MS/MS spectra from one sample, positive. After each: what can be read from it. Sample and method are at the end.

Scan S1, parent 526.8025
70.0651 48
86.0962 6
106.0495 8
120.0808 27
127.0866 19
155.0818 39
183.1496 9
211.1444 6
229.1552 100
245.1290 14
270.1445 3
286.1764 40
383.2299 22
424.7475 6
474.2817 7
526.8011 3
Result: By mass alone: 155.0818 C7H11N2O2+, 120.0808 C8H10N+, 70.0651 C4H8N+. Possible markers: 120.0808 (phenylalanine immonium), 70.0651 (proline immonium). Elutes at 287 s.

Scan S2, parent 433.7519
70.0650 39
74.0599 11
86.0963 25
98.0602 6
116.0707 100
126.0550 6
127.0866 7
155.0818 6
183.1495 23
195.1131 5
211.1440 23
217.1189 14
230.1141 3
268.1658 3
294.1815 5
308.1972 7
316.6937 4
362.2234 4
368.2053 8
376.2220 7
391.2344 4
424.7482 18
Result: By mass alone: 116.0707 C5H10NO2+, 86.0963 C5H12N+, 70.0650 C4H8N+. Possible markers: 86.0963 (leucine or isoleucine immonium), 70.0650 (proline immonium). Elutes at 280 s.

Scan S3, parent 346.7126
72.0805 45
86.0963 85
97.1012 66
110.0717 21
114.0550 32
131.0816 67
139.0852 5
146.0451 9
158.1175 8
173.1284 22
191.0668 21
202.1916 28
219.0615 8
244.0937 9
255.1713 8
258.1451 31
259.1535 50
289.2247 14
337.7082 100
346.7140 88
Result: By mass alone: 131.0816 C5H11N2O2+, 97.1012 C7H13+, 86.0963 C5H12N+. Possible markers: 86.0963 (leucine or isoleucine immonium). Elutes at 287 s.

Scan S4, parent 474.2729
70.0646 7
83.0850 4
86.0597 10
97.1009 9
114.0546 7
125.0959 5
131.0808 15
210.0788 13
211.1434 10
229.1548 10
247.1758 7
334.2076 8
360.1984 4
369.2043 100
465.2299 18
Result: By mass alone: 114.0546 C5H8NO2+, 97.1009 C7H13+, 86.0597 C4H8NO+. Elutes at 204 s.

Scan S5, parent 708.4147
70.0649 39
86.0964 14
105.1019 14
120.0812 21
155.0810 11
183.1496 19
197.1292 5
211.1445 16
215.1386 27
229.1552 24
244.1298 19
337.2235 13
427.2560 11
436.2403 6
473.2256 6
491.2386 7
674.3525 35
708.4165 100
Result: By mass alone: 120.0812 C8H10N+, 86.0964 C5H12N+, 70.0649 C4H8N+. Possible markers: 120.0812 (phenylalanine immonium), 86.0964 (leucine or isoleucine immonium), 70.0649 (proline immonium). Elutes at 283 s.

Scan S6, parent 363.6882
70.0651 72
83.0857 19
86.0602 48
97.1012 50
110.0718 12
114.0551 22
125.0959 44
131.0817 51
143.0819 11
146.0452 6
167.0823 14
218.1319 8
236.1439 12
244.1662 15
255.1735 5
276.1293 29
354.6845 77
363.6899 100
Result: By mass alone: 131.0817 C5H11N2O2+, 97.1012 C7H13+, 70.0651 C4H8N+. Possible markers: 70.0651 (proline immonium). Elutes at 255 s.

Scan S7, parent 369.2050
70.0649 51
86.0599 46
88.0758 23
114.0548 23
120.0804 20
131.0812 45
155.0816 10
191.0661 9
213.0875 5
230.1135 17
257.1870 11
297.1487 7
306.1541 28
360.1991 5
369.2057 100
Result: By mass alone: 131.0812 C5H11N2O2+, 86.0599 C4H8NO+, 70.0649 C4H8N+. Possible markers: 70.0649 (proline immonium). Elutes at 264 s.

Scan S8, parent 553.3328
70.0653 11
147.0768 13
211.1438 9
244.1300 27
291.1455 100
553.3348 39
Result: By mass alone: 147.0768 C5H11N2O3+, 70.0653 C4H8N+. Elutes at 132 s.

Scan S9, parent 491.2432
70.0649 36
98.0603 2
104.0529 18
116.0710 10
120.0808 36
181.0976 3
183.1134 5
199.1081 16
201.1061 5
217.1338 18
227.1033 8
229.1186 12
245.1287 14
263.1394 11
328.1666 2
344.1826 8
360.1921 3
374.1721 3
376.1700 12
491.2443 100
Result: By mass alone: 120.0808 C8H10N+, 116.0710 C5H10NO2+, 70.0649 C4H8N+. Possible markers: 120.0808 (phenylalanine immonium), 70.0649 (proline immonium). Elutes at 278 s.

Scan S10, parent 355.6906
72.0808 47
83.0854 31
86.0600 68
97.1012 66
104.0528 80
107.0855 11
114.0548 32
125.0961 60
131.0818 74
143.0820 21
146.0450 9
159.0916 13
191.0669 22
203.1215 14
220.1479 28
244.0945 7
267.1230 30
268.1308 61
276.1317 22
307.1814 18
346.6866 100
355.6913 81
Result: By mass alone: 131.0818 C5H11N2O2+, 97.1012 C7H13+, 86.0600 C4H8NO+. Elutes at 257 s.

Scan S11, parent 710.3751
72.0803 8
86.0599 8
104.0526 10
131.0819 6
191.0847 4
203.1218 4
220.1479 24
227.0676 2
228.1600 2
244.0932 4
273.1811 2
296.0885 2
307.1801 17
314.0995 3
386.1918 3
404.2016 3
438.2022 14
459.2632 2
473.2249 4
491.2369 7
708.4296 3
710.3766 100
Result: Ion C29H56N7O11S+, likely [M+H]+ of C29H55N7O11S; structure open. Elutes at 266 s.

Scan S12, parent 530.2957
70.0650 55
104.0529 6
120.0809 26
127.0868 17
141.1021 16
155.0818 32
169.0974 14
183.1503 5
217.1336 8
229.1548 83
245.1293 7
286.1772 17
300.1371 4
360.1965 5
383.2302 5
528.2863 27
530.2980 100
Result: Tentatively CCC(C)C(NC(=O)C1CCCN1C(=O)CNC(=O)C1CCCN1C(=O)C(N)Cc1ccccc1)C(=O)O or a related isomer (C27H39N5O6, [M+H]+). Class: Polypeptides. Elutes at 263 s.
Chance of each structure for C27H39N5O6 [M+H]+: CCC(C)C(NC(=O)C1CCCN1C(=O)CNC(=O)C1CCCN1C(=O)C(N)Cc1ccccc1)C(=O)O (0.26); CC(C)CC(NC(=O)C1CCCN1C(=O)CNC(=O)C1CCCN1C(=O)C(N)Cc1ccccc1)C(=O)O (in silico) (0.06); none of these (0.68)

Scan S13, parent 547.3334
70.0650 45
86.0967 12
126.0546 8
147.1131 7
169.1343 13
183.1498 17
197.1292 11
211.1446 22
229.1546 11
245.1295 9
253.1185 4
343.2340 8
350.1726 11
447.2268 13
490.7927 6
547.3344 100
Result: By mass alone: 126.0546 C6H8NO2+, 86.0967 C5H12N+, 70.0650 C4H8N+. Possible markers: 86.0967 (leucine or isoleucine immonium), 70.0650 (proline immonium). Elutes at 253 s.

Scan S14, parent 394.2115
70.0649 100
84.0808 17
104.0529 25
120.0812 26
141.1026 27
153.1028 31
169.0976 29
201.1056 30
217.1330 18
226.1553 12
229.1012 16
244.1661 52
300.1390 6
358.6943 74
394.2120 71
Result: By mass alone: 141.1026 C7H13N2O+, 120.0812 C8H10N+, 70.0649 C4H8N+. Possible markers: 120.0812 (phenylalanine immonium), 70.0649 (proline immonium). Elutes at 248 s.

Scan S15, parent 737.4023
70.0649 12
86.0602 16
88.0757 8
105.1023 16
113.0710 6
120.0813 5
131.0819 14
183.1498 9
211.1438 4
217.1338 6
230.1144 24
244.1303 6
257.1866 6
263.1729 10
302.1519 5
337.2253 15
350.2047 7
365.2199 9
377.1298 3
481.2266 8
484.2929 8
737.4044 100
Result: By mass alone: 131.0819 C5H11N2O2+, 105.1023 C4H13N2O+, 86.0602 C4H8NO+. Elutes at 265 s.

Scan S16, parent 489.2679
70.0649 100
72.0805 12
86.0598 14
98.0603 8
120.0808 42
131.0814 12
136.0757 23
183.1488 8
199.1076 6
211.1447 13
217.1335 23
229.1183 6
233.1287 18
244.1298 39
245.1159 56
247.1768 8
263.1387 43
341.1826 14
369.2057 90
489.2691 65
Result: By mass alone: 136.0757 C8H10NO+, 120.0808 C8H10N+, 70.0649 C4H8N+. Possible markers: 136.0757 (tyrosine immonium), 120.0808 (phenylalanine immonium), 70.0649 (proline immonium). Elutes at 200 s.

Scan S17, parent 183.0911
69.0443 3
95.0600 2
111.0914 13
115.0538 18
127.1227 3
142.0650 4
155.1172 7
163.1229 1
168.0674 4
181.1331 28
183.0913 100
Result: Likely Harman, Cc1nccc2c1[nH]c1ccccc12 (C12H10N2, [M+H]+). Elutes at 203 s.

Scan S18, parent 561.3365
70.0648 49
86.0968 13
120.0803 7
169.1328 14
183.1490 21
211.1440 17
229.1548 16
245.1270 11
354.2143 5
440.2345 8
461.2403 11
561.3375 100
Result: By mass alone: 120.0803 C8H10N+, 86.0968 C5H12N+, 70.0648 C4H8N+. Possible markers: 86.0968 (leucine or isoleucine immonium), 70.0648 (proline immonium). Tentative formulas, best first: C27H49N2O10+ (92% of fragment height). Elutes at 261 s.

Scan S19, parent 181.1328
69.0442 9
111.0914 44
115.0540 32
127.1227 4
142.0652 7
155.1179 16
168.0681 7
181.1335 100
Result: Ion C10H17N2O+, likely [M+H]+ of C10H16N2O; structure open. Elutes at 201 s.
Chance of each structure for C10H16N2O [M+H]+: 2-(2-propan-2-ylimidazol-1-yl)cyclobutan-1-ol, CC(C)c1nccn1C1CCC1O (0.12); none of these (0.88)

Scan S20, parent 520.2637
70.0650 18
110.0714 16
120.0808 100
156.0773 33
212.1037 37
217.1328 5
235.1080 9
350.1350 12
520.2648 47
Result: By mass alone: 120.0808 C8H10N+, 110.0714 C5H8N3+, 70.0650 C4H8N+. Possible markers: 120.0808 (phenylalanine immonium), 110.0714 (histidine immonium), 70.0650 (proline immonium). Elutes at 282 s.

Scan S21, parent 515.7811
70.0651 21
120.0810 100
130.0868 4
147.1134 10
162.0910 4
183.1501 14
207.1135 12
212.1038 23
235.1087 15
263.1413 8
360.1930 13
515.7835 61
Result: By mass alone: 120.0810 C8H10N+, 70.0651 C4H8N+. Possible markers: 120.0810 (phenylalanine immonium), 70.0651 (proline immonium). Elutes at 280 s.

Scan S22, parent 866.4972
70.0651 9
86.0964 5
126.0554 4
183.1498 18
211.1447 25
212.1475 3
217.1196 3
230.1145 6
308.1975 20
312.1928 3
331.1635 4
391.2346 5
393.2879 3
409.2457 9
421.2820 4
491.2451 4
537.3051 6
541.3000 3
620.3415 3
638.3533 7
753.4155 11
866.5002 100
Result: Tentatively CCC(C)C(N)C(=O)N1CCCC1C(=O)N1CCCC1C(=O)NC(CC(C)C)C(=O)NC(C(=O)NC(CCC(N)=O)C(=O)NC(C(=O)N1CCCC1C(=O)O)C(C)O)C(C)O or a related isomer (C40H67N9O12, [M+H]+). Class: Polypeptides. Elutes at 277 s.
Chance of each structure for C40H67N9O12 [M+H]+: CCC(C)C(N)C(=O)N1CCCC1C(=O)N1CCCC1C(=O)NC(CC(C)C)C(=O)NC(C(=O)NC(CCC(N)=O)C(=O)NC(C(=O)N1CCCC1C(=O)O)C(C)O)C(C)O (0.12); none of these (0.88)

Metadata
Organism or sample type: Burkholderia cenocepacia
Acquired on: impact II
Preparation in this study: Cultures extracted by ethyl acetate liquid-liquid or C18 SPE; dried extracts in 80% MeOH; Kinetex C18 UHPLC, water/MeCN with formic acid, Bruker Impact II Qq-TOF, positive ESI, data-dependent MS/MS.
Medium: LB
Time: 24 h
Strain: K56-2
Dose: 30 uM
Extract: C18 solid-phase extraction
Study: Burkholderia trimethoprim SCFM2vsLB
MassIVE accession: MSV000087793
